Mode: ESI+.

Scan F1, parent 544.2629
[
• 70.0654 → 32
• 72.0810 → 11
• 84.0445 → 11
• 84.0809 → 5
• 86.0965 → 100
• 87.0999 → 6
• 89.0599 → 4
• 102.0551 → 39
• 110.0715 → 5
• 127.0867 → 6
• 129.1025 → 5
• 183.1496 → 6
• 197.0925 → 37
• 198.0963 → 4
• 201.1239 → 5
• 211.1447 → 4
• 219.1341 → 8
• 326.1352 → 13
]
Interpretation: Assigned ions: 102.0551 C4H8NO2+, 86.0965 C5H12N+. Ion formula probably C23H38N5O10+. RT 2.5 min.

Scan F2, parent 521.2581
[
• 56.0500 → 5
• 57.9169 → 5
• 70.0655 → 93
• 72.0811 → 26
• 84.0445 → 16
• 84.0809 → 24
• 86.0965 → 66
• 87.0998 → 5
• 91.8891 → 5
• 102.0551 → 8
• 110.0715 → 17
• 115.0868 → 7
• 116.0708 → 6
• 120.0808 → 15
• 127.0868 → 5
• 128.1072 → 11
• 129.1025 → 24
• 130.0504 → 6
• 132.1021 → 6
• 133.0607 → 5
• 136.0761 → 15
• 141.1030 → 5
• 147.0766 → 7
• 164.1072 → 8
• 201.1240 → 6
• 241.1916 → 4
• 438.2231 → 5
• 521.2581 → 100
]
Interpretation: Small ions: 136.0761 C8H10NO+, 129.1025 C6H13N2O+, 110.0715 C5H8N3+, 86.0965 C5H12N+, 84.0809 C5H10N+, 84.0445 C4H6NO+, 72.0811 C4H10N+, 70.0655 C4H8N+. Commonly read as 136.0761 (tyrosine immonium), 110.0715 (histidine immonium), 86.0965 (leucine or isoleucine immonium), though other structures fit. Formula candidates: C29H37N4O3S+ (score 0.21, explains 97%). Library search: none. RT 2.6 min.

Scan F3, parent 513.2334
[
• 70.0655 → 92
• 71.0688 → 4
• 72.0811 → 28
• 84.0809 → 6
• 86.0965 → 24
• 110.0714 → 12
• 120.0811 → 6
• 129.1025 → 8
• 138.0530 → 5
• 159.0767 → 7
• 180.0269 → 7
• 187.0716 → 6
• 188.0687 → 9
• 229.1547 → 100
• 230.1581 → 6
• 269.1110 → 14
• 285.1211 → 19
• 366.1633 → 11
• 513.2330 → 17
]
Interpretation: C24H34N4NaO7+; most likely C24H34N4O7 as [M+Na]+. No structure assigned. This ion alone may not settle the call. RT 2.6 min.

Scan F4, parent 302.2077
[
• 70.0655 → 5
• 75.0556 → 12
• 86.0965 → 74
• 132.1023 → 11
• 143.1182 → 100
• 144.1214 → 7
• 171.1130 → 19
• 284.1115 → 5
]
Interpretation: [M+H]+ of C14H27N3O4; a weak lead is Gly-Leu-Ile, CCC(C)C(NC(=O)C(CC(C)C)NC(=O)CN)C(=O)O or something close to it. RT 2.5 min.
Ranked candidates for C14H27N3O4 [M+H]+: Gly-Ile-Ile, CCC(C)C(NC(=O)C(NC(=O)CN)C(C)CC)C(=O)O, p=0.17; Gly-Leu-Ile, CCC(C)C(NC(=O)C(CC(C)C)NC(=O)CN)C(=O)O, p=0.05; Gly-Ile-Leu, CCC(C)C(NC(=O)CN)C(=O)NC(CC(C)C)C(=O)O, p=0.04; something else, p=0.74

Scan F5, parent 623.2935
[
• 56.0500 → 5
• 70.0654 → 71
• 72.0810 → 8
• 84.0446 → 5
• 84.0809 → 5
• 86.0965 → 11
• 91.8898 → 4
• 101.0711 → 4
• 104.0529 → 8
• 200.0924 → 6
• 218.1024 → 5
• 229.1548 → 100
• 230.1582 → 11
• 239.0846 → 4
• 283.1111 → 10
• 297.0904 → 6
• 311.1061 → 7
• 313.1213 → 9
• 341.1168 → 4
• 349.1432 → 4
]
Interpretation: Assigned ions: 229.1548 C11H21N2O3+, 104.0529 C4H10NS+, 86.0965 C5H12N+, 70.0654 C4H8N+. C26H47N4O11S+; most likely C26H46N4O11S as [M+H]+. No structure assigned. Likely class: Carboxylic acids and derivatives. RT 2.5 min.

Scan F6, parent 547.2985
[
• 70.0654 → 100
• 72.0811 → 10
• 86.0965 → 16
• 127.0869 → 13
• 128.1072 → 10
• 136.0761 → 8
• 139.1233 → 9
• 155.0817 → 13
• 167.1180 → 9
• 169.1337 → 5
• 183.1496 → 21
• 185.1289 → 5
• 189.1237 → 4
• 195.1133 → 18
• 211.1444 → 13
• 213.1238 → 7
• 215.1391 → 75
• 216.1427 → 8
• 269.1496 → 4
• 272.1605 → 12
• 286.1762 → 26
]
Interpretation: Small ions: 167.1180 C9H15N2O+, 155.0817 C7H11N2O2+, 139.1233 C8H15N2+, 128.1072 C7H14NO+, 127.0869 C6H11N2O+, 86.0965 C5H12N+, 72.0811 C4H10N+, 70.0654 C4H8N+. Commonly read as 86.0965 (leucine or isoleucine immonium), 70.0654 (proline immonium), though other structures fit. Formula candidates: C33H43N2O3S+ (score 0.20, explains 96%). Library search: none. RT 2.5 min.

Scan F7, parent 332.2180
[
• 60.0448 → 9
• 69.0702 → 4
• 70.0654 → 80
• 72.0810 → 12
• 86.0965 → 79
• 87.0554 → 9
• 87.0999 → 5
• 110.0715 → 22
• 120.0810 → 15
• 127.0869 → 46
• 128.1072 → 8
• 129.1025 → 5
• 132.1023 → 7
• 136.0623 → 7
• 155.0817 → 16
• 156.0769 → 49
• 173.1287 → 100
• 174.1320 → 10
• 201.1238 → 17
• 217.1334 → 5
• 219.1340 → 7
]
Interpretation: C15H30N3O5+; most likely C15H29N3O5 as [M+H]+. No structure assigned. Likely class: Carboxylic acids and derivatives. RT 2.5 min.
Ranked candidates for C15H29N3O5 [M+H]+: Ser-Ile-Ile, CCC(C)C(NC(=O)C(NC(=O)C(N)CO)C(C)CC)C(=O)O, p=0.06; Ser-Leu-Leu, CC(C)CC(NC(=O)C(CC(C)C)NC(=O)C(N)CO)C(=O)O, p=0.05; Ser-Leu-Ile, CCC(C)C(NC(=O)C(CC(C)C)NC(=O)C(N)CO)C(=O)O, p=0.04; something else, p=0.85

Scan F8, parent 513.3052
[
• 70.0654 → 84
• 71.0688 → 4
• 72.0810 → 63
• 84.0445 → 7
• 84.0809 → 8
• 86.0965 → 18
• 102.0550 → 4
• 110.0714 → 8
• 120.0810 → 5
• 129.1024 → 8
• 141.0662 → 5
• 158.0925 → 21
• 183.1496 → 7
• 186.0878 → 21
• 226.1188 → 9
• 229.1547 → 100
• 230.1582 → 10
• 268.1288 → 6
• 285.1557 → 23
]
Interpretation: Small ions: 158.0925 C6H12N3O2+, 129.1024 C6H13N2O+, 110.0714 C5H8N3+, 86.0965 C5H12N+, 84.0809 C5H10N+, 84.0445 C4H6NO+, 72.0810 C4H10N+, 70.0654 C4H8N+. Commonly read as 86.0965 (leucine or isoleucine immonium), 70.0654 (proline immonium), though other structures fit. No formula scored well. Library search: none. RT 2.5 min.

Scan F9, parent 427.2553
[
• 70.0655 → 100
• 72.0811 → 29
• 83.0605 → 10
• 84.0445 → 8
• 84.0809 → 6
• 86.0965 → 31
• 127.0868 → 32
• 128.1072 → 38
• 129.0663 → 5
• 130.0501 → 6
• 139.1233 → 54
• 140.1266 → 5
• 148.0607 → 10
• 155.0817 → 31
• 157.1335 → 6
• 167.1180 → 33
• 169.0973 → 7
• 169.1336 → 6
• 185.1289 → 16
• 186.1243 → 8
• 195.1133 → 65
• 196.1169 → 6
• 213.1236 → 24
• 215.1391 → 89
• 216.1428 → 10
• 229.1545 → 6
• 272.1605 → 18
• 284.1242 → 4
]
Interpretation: C20H35N4O6+; most likely C20H34N4O6 as [M+H]+. No structure assigned. Likely class: Polypeptides. RT 2.5 min.
Ranked candidates for C20H34N4O6 [M+H]+: CC(=O)NC(CC(C)C)C(=O)NCC(=O)N1CCCC1C(=O)NC(C(=O)O)C(C)C (in silico), p=0.12; something else, p=0.88

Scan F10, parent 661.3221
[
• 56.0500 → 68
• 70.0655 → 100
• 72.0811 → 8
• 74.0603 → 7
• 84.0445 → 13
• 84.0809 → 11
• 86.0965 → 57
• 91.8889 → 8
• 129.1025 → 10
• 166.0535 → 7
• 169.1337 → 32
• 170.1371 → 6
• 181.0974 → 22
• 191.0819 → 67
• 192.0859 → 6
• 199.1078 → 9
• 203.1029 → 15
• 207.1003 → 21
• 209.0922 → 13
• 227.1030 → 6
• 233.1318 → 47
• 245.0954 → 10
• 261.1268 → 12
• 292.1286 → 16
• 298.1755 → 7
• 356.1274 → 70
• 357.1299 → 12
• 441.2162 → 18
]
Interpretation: Small ions: 169.1337 C9H17N2O+, 129.1025 C6H13N2O+, 86.0965 C5H12N+, 84.0809 C5H10N+, 84.0445 C4H6NO+, 72.0811 C4H10N+, 70.0655 C4H8N+, 56.0500 C3H6N+. Commonly read as 86.0965 (leucine or isoleucine immonium), 70.0655 (proline immonium), though other structures fit. No formula scored well. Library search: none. RT 2.6 min.

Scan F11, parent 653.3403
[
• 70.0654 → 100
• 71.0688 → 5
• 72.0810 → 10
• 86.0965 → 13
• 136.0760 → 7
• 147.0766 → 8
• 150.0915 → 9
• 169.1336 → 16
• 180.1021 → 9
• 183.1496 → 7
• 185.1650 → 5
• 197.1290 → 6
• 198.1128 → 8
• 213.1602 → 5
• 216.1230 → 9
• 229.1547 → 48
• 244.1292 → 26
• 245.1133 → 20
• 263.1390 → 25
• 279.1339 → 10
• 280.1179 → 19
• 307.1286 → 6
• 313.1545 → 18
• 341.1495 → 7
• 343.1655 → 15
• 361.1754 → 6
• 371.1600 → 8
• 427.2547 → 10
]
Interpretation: Main product ions: 229.1547 C11H21N2O3+, 70.0654 C4H8N+. Ion formula probably C31H49N4O11+. RT 2.6 min.
Ranked candidates for C31H48N4O11 [M+H]+: CC(C)CC(NC(=O)C1CCCN1C(=O)C(NC(=O)C(Cc1ccc(O)cc1)NCC(=O)C(O)C(O)C(O)CO)C(C)C)C(=O)O (in silico), p=0.06; CCC(C)C(NC(=O)C1CCCN1C(=O)C(NC(=O)C(Cc1ccc(O)cc1)NCC(=O)C(O)C(O)C(O)CO)C(C)C)C(=O)O (in silico), p=0.06; something else, p=0.88

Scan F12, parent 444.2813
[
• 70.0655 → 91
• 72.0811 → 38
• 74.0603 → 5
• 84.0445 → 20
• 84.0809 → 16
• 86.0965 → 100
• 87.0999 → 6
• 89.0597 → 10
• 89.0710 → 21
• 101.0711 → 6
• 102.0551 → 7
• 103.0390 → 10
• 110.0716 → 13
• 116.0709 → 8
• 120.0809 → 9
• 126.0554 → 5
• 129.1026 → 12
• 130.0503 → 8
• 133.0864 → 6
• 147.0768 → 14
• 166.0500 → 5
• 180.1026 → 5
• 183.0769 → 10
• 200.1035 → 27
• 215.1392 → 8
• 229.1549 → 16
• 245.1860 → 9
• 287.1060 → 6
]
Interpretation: Ion formula probably C20H38N5O6+. This ion alone may not settle the call. RT 2.5 min.

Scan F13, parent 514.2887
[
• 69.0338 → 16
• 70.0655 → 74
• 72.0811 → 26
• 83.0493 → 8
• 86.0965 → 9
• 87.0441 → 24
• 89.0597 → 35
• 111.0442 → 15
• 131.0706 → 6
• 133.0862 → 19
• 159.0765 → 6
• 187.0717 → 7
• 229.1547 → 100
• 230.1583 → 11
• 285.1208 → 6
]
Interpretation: Ion formula probably C23H40N5O8+. This scan alone may not settle the call. RT 2.6 min.

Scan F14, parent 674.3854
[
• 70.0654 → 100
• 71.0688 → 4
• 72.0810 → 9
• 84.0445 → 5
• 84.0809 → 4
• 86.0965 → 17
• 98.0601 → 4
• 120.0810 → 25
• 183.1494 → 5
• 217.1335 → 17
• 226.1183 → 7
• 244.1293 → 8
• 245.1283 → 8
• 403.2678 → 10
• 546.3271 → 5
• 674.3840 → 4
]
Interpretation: C31H53N7NaO8+; most likely C31H53N7O8 as [M+Na]+. No structure assigned. This scan alone may not settle the call. RT 2.6 min.

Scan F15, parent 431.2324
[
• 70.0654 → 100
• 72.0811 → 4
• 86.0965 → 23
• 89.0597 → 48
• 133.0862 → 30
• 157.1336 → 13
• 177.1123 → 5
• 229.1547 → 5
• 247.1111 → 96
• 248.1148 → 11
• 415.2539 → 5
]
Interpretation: [M+H]+ of C19H34N4O5S; a weak lead is CSCCC(NC(=O)C1CCCN1C(=O)C(CC(C)C)NC(=O)C(C)N)C(=O)O or something close to it. Likely class: Polypeptides. RT 2.5 min.
Ranked candidates for C19H34N4O5S [M+H]+: CSCCC(NC(=O)C1CCCN1C(=O)C(CC(C)C)NC(=O)C(C)N)C(=O)O, p=0.14; CCC(C)C(NC(=O)C(C)N)C(=O)N1CCCC1C(=O)NC(CCSC)C(=O)O, p=0.12; something else, p=0.74

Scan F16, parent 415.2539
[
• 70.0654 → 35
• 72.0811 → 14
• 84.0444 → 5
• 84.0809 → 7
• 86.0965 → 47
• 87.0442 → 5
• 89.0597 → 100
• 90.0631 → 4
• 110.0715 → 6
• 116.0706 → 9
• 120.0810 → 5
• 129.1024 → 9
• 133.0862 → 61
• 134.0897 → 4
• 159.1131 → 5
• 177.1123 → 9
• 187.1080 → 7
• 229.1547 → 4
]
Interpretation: Ion formula probably C19H35N4O6+. This scan alone may not settle the call. RT 2.5 min.

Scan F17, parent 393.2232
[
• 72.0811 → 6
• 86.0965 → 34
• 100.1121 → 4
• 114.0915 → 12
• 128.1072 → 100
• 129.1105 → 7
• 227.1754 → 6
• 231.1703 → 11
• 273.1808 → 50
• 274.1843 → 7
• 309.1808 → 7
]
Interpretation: Neutral losses: C6H10O5 to 231.1703. Fragments: 273.1808 C13H25N2O4+, 128.1072 C7H14NO+, 114.0915 C6H12NO+, 86.0965 C5H12N+. C17H33N2O8+; most likely C17H32N2O8 as [M+H]+. No structure assigned. Likely class: Carboxylic acids and derivatives. RT 2.6 min.

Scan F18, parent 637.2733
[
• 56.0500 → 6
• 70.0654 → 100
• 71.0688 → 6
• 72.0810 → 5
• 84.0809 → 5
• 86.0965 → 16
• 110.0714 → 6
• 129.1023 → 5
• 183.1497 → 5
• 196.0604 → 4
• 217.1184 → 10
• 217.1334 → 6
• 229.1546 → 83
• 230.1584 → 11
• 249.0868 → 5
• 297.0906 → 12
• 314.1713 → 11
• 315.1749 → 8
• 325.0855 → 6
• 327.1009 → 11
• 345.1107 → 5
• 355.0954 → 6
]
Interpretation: Small ions: 110.0714 C5H8N3+, 86.0965 C5H12N+, 70.0654 C4H8N+, 56.0500 C3H6N+. Commonly read as 86.0965 (leucine or isoleucine immonium), 70.0654 (proline immonium), though other structures fit. No formula scored well. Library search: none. RT 2.6 min.

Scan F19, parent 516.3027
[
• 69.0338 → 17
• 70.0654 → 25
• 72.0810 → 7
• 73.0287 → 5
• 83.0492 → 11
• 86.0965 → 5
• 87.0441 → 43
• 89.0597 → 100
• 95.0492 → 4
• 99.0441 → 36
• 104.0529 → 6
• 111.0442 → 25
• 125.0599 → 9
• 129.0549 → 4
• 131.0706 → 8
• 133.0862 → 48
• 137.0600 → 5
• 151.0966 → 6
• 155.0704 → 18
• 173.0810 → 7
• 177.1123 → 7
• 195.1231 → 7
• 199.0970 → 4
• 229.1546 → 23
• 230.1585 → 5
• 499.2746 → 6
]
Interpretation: Ion formula probably C22H46NO12+. RT 2.6 min.

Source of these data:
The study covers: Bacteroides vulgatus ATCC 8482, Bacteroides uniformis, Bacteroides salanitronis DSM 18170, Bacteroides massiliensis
Mass spectrometer: Q Exactive
Preparation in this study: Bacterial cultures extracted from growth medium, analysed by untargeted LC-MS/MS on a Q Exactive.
Sample: time: 0 h; treatment: no bile acids (control); material: bacterial culture; strain: Lactobacillus johnsonii
Data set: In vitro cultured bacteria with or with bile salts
Keywords: Bile acids, Mono-culture
Accession: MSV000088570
